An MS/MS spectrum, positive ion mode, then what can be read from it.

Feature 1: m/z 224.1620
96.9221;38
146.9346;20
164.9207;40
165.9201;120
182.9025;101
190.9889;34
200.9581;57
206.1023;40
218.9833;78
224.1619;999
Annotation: Composition C11H23NNaO2+; not identified further. Another ion of the same compound would help confirm this. Retention 0.6 min.

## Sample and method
Source given for the study: environmental samples
Acquired on: Q Exactive
Preparation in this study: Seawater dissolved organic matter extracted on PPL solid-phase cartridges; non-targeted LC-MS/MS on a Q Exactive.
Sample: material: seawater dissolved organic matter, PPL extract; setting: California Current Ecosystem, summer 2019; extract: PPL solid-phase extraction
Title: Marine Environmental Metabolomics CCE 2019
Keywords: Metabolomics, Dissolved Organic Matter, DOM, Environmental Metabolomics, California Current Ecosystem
